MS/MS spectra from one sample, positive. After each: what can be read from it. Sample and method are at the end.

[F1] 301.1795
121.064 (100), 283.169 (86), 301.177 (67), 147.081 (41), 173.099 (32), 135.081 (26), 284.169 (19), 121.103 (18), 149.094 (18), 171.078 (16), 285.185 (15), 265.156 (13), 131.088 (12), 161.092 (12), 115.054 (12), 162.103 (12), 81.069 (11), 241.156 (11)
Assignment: Neutral losses: H2O to 283.169. Low-mass fragments fit 135.081 C9H11O+, 121.064 C8H9O+, 115.054 C9H7+, 81.069 C6H9+. Formula: undetermined. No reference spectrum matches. Retention 3.8 min.

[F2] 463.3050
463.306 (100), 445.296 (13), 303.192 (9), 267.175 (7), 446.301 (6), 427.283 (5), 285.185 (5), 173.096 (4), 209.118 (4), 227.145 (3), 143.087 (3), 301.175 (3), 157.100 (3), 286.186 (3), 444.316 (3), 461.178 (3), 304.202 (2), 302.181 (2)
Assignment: Ion formula C27H43O6+; adduct and structure open. Retention 3.8 min.

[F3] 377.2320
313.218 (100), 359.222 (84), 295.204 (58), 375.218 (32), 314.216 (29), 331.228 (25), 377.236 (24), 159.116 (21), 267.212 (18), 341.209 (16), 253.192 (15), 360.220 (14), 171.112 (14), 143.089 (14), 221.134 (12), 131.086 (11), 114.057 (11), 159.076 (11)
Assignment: C22H33O5+; most likely C22H32O5 as [M+H]+. No structure assigned. Retention 3.8 min.

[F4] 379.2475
315.230 (100, C21H31O2+ (CH2O2 + H2O lost)), 361.237 (64, C22H33O4+ (H2O lost)), 379.249 (32, C22H35O5+ (precursor)), 313.221 (23), 297.222 (22), 279.211 (22, C21H27+), 316.235 (21), 359.226 (17), 377.236 (15), 362.236 (14), 169.100 (13), 333.241 (12, C21H33O3+ (CH2O2 lost)), 298.225 (11), 343.230 (11), 377.183 (11), 181.104 (11), 314.212 (10), 197.133 (9, C15H17+)
Assignment: C22H35O5+; most likely C22H34O5 as [M+H]+. No structure assigned. (p = 0.72). Retention 3.8 min.

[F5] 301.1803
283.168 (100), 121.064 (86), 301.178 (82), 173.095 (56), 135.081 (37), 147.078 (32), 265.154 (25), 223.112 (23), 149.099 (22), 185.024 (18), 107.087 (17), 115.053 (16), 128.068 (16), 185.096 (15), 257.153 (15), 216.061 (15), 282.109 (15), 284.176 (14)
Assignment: Ion formula C19H25O3+; adduct and structure open. Retention 3.8 min.

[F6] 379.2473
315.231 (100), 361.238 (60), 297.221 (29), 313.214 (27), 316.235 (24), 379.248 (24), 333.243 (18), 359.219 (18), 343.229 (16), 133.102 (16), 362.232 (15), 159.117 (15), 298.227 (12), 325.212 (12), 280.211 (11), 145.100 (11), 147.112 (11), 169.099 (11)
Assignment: Ion formula C22H35O5+; adduct and structure open. Retention 3.8 min.

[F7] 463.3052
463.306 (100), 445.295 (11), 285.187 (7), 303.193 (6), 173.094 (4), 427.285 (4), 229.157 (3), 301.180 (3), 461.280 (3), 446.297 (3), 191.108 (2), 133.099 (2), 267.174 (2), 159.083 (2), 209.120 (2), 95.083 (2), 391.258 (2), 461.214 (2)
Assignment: Ion formula C27H43O6+; adduct and structure open. Retention 3.8 min.

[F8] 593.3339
593.333 (100, C33H45N4O6+ (precursor)), 344.171 (67, C19H24N2O4+•), 345.179 (50, C19H25N2O4+), 343.166 (45, C19H23N2O4+), 470.265 (42), 285.160 (16, C17H21N2O2+), 471.269 (11), 591.315 (10), 468.249 (10, C26H34N3O5+), 346.181 (9), 469.256 (9, C28H37O6+), 166.086 (7, C9H12NO2+), 180.102 (4, C10H14NO2+), 211.124 (4), 286.164 (4), 271.147 (4, C21H19+), 178.085 (3, C10H12NO2+), 272.149 (3, C13H22NO5+)
Assignment: C33H45N4O6+; most likely C33H44N4O6 as [M+H]+. No structure assigned. (p = 0.85). Retention 3.8 min.
Chance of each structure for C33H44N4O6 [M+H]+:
- CCC1=C(C)C(=O)NC1CC1=NC(=Cc2[nH]c(CC3NC(=O)C(CC)C3C)c(C)c2CCC(=O)O)C(CCC(=O)O)=C1C (in silico) 12%
- CCC=C(C)C(Cc1[nH]c(C=C2N=C(CC3NC(=O)C(C)=C3CC)C(C)=C2CCC(=O)O)c(CCC(=O)O)c1C)NC=O 4%
- something else 84%

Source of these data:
Source: Homo sapiens
Mass spectrometer: maXis impact HD
Method: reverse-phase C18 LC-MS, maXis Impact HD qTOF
Extract: 90% ethanol-water
Material: stool (fecal swab)
Title: American Gut Phase 1 - Metabolomics
Tags: human, stool, fecal, metabolome
Accession: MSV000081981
